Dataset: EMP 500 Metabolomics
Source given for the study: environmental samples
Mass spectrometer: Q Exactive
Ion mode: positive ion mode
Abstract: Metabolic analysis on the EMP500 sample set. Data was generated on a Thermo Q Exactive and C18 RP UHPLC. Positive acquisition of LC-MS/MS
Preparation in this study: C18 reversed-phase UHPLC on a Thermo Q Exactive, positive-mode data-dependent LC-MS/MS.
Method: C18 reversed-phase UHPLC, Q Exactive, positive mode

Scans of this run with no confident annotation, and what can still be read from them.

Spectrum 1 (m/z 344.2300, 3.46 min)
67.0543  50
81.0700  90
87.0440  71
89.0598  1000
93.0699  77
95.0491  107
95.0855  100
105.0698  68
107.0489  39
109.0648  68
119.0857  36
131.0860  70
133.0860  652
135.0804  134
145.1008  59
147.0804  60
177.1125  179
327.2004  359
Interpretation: Ion formula probably C22H31O3+. The selected precursor is its M+1 isotope peak.

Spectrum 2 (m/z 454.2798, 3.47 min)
81.0701  152 (C6H9+)
93.0699  173 (C7H9+)
119.0861  93 (C9H11+)
121.1015  348 (C9H13+)
126.0221  85
133.1013  96 (C10H13+)
135.0804  1000 (C9H11O+)
145.1011  148 (C11H13+)
149.0964  191 (C10H13O+)
163.1114  177 (C11H15O+)
204.0332  262
274.1098  619
295.1690  87
313.1788  96
341.1746  86 (C21H25O4+)
417.2723  155
435.2862  158
436.2158  91
Interpretation: C24H40NO7+; most likely C24H36O7 as [M+NH4]+. No structure assigned.

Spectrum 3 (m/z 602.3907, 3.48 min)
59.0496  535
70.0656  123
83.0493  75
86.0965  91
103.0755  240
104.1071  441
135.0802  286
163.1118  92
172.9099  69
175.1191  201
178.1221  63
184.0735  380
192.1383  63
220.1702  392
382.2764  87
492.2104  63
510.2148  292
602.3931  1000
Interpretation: Small ions: 163.1118 C11H15O+, 104.1071 C5H14NO+, 103.0755 C5H11O2+, 86.0965 C5H12N+, 83.0493 C5H7O+, 70.0656 C4H8N+, 59.0496 C3H7O+. Commonly read as 104.1071 (choline), 70.0656 (proline immonium), though other structures fit.

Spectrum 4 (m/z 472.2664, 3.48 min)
304.1511  83 (C15H23NNaO4+)
322.1620  180 (C15H25NNaO5+)
323.1656  12
454.2563  106 (C25H37NNaO5+ (H2O lost))
455.2592  12
472.2671  1000 (precursor)
Interpretation: Ion formula probably C25H39NNaO6+.
Candidates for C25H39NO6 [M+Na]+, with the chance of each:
$:00in-source, COC(=O)C=CC(O)C(O)CCC(C)=CC1C=C(C)C(C)C2C(CC(C)C)NC(=O)C12O 0.09
CCCCCCC(C)C=C(C)C=CC(=O)NC1=CC(O)(CCCCC(=O)O)C(O)CC1=O (in silico) 0.03
not listed 0.88

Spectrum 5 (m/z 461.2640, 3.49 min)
73.0287  229 (C3H5O2+)
89.0598  260
93.0700  108 (C7H9+)
121.0648  135 (C8H9O+)
133.0862  138
135.0803  924 (C9H11O+)
135.1169  124 (C10H15+)
145.1017  184 (C11H13+)
149.0961  303 (C10H13O+)
163.1116  585 (C11H15O+)
166.1230  130 (C10H16NO+)
218.1180  142 (C13H16NO2+)
222.1126  209 (C12H16NO3+)
236.1281  319 (C13H18NO3+)
264.1224  1000 (C14H18NO4+)
281.1492  233 (C14H21N2O4+)
380.2222  117 (C24H30NO3+ (CH7NO3 lost))
461.2672  124 (precursor)
Interpretation: Ion formula probably C25H37N2O6+.

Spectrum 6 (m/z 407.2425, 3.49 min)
81.0701  243 (C6H9+)
93.0699  332 (C7H9+)
95.0856  163 (C7H11+)
105.0698  215 (C8H9+)
107.0855  292 (C8H11+)
111.0441  605 (C6H7O2+)
119.0855  252 (C9H11+)
121.1013  165 (C9H13+)
131.0856  303 (C10H11+)
133.1012  282 (C10H13+)
145.1013  203 (C11H13+)
147.0807  166 (C10H11O+)
153.0911  233 (C9H13O2+)
167.1065  247 (C10H15O2+)
179.1067  537 (C11H15O2+)
197.1172  1000 (C11H17O3+)
297.1840  221 (C20H25O2+)
325.1796  195 (C21H25O3+ (C2H10O3 lost))
Interpretation: C23H35O6+; most likely C23H34O6 as [M+H]+. No structure assigned.

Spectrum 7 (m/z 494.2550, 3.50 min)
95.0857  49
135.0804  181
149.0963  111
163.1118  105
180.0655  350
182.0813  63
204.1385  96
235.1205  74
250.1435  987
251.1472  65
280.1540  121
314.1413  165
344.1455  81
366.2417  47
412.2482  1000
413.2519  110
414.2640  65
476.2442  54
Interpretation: Small ions: 163.1118 C11H15O+, 149.0963 C10H13O+, 135.0804 C9H11O+. Tentative formulas, best first: C26H40NO6S+ (97% of fragment height).

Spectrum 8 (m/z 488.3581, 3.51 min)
56.0502  39
73.0287  60 (C3H5O2+)
86.0603  27
89.0596  41
104.0705  187 (C4H10NO2+)
168.1386  38
170.1178  26
200.1281  189 (C10H18NO3+)
216.1589  58 (C11H22NO3+)
218.1395  38
228.1593  62 (C12H22NO3+)
308.1475  26
370.2578  47 (C20H36NO5+)
374.3055  28
404.3173  34
452.3360  36
470.3478  1000 (C26H48NO6+ (H2O lost))
471.3514  147
Interpretation: C26H50NO7+; most likely C26H49NO7 as [M+H]+. No structure assigned.

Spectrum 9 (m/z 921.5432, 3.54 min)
304.1510  33
322.1621  393
323.1657  26
454.2565  17
472.2671  1000 (C24H40O9+•)
473.2701  107
Interpretation: Ion formula probably C46H81O18+. Another ion of the same compound would help confirm this.

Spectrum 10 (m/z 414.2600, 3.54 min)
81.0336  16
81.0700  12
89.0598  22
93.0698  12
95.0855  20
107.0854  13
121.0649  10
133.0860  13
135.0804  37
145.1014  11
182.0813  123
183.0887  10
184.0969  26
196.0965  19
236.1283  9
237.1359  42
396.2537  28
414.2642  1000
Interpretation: Small ions: 145.1014 C11H13+, 135.0804 C9H11O+, 133.0860 C6H13O3+, 121.0649 C8H9O+, 107.0854 C8H11+, 95.0855 C7H11+, 93.0698 C7H9+, 89.0598 C4H9O2+, 81.0700 C6H9+, 81.0336 C5H5O+. Commonly read as 89.0598 (polyethylene glycol unit), though other structures fit. Tentative formulas, best first: C20H36N3O6+ (94% of fragment height).

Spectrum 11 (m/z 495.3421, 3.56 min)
107.0491  47 (C7H7O+)
135.0804  370 (C9H11O+)
145.1012  27
149.0961  32
163.1117  93 (C11H15O+)
182.0812  118 (C9H12NO3+)
184.0970  30
237.1358  31
252.1593  34
264.1591  32
270.1701  25
282.1695  277 (C15H24NO4+)
300.1799  332 (C15H26NO5+)
396.2534  75 (C25H34NO3+ (C2H13NO3 lost))
414.2640  1000 (C25H36NO4+ (C2H11NO2 lost))
415.2674  101
432.2745  373 (C25H38NO5+ (C2H9NO lost))
433.2781  37
Interpretation: C27H47N2O6+; most likely C27H43NO6 as [M+NH4]+. No structure assigned.

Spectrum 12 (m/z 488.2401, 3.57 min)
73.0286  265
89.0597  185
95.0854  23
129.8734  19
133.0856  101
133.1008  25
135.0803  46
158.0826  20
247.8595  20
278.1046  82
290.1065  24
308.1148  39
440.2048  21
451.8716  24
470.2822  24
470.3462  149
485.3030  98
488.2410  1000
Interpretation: Small ions: 133.1008 C10H13+, 95.0854 C7H11+, 89.0597 C4H9O2+, 73.0286 C3H5O2+. Commonly read as 89.0597 (polyethylene glycol unit), though other structures fit.

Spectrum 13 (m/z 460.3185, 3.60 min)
73.0286  109 (C3H5O2+)
89.0597  161
98.0600  303 (C5H8NO+)
133.0856  110
135.0804  504 (C9H11O+)
145.1010  96 (C11H13+)
163.1119  97 (C11H15O+)
178.1227  101 (C11H16NO+)
193.0971  312 (C10H13N2O2+)
247.1440  306 (C14H19N2O2+)
263.1750  262 (C15H23N2O2+)
293.1853  267 (C16H25N2O3+)
382.2735  148 (C25H36NO2+ (CH6N2O2 lost))
399.3004  211 (C25H39N2O2+ (CH3NO2 lost))
407.2691  162 (C26H35N2O2+ (2 H2O + NH3 lost))
425.2798  1000 (C26H37N2O3+ (H2O + NH3 lost))
426.2833  131
443.2908  342 (C26H39N2O4+ (NH3 lost))
Interpretation: Ion formula probably C26H42N3O4+.

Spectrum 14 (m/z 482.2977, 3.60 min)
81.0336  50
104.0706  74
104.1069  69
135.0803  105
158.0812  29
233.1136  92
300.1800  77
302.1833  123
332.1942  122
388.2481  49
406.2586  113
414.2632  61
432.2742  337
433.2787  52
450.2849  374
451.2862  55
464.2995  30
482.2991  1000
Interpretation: Small ions: 158.0812 C7H12NO3+, 104.1069 C5H14NO+, 104.0706 C4H10NO2+, 81.0336 C5H5O+. Commonly read as 104.1069 (choline), though other structures fit.

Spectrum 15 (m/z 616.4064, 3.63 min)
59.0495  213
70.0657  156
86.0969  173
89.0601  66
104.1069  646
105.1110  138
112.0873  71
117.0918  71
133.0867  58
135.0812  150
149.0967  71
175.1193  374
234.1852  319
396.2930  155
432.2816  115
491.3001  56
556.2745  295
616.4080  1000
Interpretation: Small ions: 149.0967 C10H13O+, 135.0812 C9H11O+, 133.0867 C6H13O3+, 104.1069 C5H14NO+, 89.0601 C4H9O2+, 86.0969 C5H12N+, 70.0657 C4H8N+, 59.0495 C3H7O+. Commonly read as 104.1069 (choline), 86.0969 (leucine or isoleucine immonium), 70.0657 (proline immonium), though other structures fit.

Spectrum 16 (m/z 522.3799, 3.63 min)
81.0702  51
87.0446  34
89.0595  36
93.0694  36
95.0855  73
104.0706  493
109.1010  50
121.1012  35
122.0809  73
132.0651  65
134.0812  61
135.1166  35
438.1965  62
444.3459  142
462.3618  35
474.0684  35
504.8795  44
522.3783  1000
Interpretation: Small ions: 135.1166 C10H15+, 134.0812 C5H12NO3+, 132.0651 C5H10NO3+, 122.0809 C4H12NO3+, 121.1012 C9H13+, 109.1010 C8H13+, 104.0706 C4H10NO2+, 95.0855 C7H11+, 93.0694 C7H9+, 89.0595 C4H9O2+, 87.0446 C4H7O2+, 81.0702 C6H9+. Tentative formulas, best first: C30H52NO6+ (78% of fragment height); C27H56NO6S+ (82% of fragment height).

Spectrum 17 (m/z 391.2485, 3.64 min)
57.0703  135 (C4H9+)
71.0858  175 (C5H11+)
81.0337  59 (C5H5O+)
93.0699  64 (C7H9+)
107.0855  54 (C8H11+)
119.0855  66 (C9H11+)
121.1012  50 (C9H13+)
133.1011  55 (C10H13+)
135.0804  146 (C9H11O+)
149.0234  1000 (C8H5O3+)
167.0339  106 (C8H7O4+)
240.1589  92
248.1753  162
305.2266  231
305.7282  96
354.2410  52
372.2528  76
373.2579  70
Interpretation: Ion formula probably C23H35O5+.

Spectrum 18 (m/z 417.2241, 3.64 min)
73.0286  103 (C3H5O2+)
89.0598  173
119.0855  32 (C9H11+)
121.0648  34 (C8H9O+)
133.0862  90
133.1009  17 (C10H13+)
135.0806  110 (C9H11O+)
145.1010  18 (C11H13+)
149.0962  41 (C10H13O+)
163.1116  129 (C11H15O+)
164.1154  27
205.0835  135 (C10H14NaO3+)
237.1097  237 (C11H18NaO4+)
239.0891  34 (C10H16NaO5+)
385.1987  286 (C21H30NaO5+ (CH4O lost))
386.2030  16
399.2993  18
417.2243  1000 (precursor)
Interpretation: Ion formula probably C22H34NaO6+.

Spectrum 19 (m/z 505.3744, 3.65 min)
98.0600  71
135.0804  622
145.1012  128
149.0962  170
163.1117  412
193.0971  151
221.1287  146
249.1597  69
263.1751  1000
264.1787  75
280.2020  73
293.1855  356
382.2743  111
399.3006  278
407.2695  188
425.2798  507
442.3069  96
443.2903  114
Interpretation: Small ions: 163.1117 C11H15O+, 149.0962 C10H13O+, 145.1012 C11H13+, 135.0804 C9H11O+, 98.0600 C5H8NO+.

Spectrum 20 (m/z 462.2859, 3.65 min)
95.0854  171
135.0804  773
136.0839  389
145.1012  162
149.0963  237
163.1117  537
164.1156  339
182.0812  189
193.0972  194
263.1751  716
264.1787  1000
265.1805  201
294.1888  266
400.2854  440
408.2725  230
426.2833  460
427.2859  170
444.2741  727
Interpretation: Small ions: 163.1117 C11H15O+, 149.0963 C10H13O+, 145.1012 C11H13+, 135.0804 C9H11O+, 95.0854 C7H11+.

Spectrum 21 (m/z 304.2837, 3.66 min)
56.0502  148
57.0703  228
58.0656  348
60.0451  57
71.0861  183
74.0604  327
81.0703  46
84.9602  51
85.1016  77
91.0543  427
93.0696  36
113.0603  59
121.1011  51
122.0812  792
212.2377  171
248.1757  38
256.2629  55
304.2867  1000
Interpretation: Tentative formulas, best first: C17H38NO3+ (89% of fragment height). If C17H38NO3+: main product ions: 256.2629 C16H34NO+, 212.2377 C14H30N+, 122.0812 C4H12NO3+, 121.1011 C9H13+, 113.0603 C6H9O2+, 93.0696 C7H9+, 91.0543 C7H7+, 85.1016 C6H13+, 81.0703 C6H9+, 74.0604 C3H8NO+, 71.0861 C5H11+, 60.0451 C2H6NO+, 58.0656 C3H8N+, 57.0703 C4H9+, 56.0502 C3H6N+.

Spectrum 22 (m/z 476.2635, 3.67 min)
89.0597  246
121.0646  244 (C8H9O+)
121.1009  205 (C9H13+)
133.0650  212 (C9H9O+)
133.0859  138
133.1010  172 (C10H13+)
135.0804  1000 (C9H11O+)
145.1013  188 (C11H13+)
149.0961  739 (C10H13O+)
163.1117  896 (C11H15O+)
178.1226  489 (C11H16NO+)
204.1384  361 (C13H18NO+)
206.1178  259 (C12H16NO2+)
232.1331  139 (C14H18NO2+)
234.1492  150 (C14H20NO2+)
250.1434  438 (C14H20NO3+)
278.1380  245 (C15H20NO4+)
296.1482  684 (C15H22NO5+)
Interpretation: C26H38NO7+; most likely C26H37NO7 as [M+H]+. No structure assigned.

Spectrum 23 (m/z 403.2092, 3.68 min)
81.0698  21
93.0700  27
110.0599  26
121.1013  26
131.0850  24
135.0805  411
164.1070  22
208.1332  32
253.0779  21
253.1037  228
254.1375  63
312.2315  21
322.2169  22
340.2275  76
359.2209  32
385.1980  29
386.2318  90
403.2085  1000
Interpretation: Small ions: 164.1070 C10H14NO+, 135.0805 C9H11O+, 131.0850 C10H11+, 121.1013 C9H13+, 93.0700 C7H9+, 81.0698 C6H9+.

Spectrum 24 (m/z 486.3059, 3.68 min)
73.0288  513 (C3H5O2+)
81.0700  553 (C6H9+)
89.0600  422 (C4H9O2+)
93.0698  646 (C7H9+)
105.0701  487 (C8H9+)
119.0858  439 (C9H11+)
121.1012  953 (C9H13+)
122.0810  738 (C4H12NO3+)
131.0854  545 (C10H11+)
133.1010  564 (C10H13+)
149.0962  1000 (C10H13O+)
165.0916  471 (C10H13O2+)
177.0915  522 (C11H13O2+)
179.1069  676 (C11H15O2+)
196.1089  946 (C11H16O3+•)
227.1275  649 (C12H19O4+)
314.1869  446
342.1832  464
Interpretation: Ion formula probably C25H44NO8+.

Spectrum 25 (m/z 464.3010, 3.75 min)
81.0337  162 (C5H5O+)
81.0700  153 (C6H9+)
93.0701  131 (C7H9+)
95.0492  67 (C6H7O+)
95.0856  153 (C7H11+)
104.0707  164 (C4H10NO2+)
118.0863  276 (C5H12NO2+)
132.0655  453 (C5H10NO3+)
135.0802  337 (C9H11O+)
182.0812  110 (C9H12NO3+)
184.0965  144 (C9H14NO3+)
282.1684  68
299.2601  203 (C21H33N+•)
404.3180  217
414.2641  309 (C25H36NO4+ (CH6O2 lost))
432.2729  178 (C25H38NO5+ (CH4O lost))
446.2873  457
464.2987  1000 (precursor)
Interpretation: Ion formula probably C26H42NO6+.
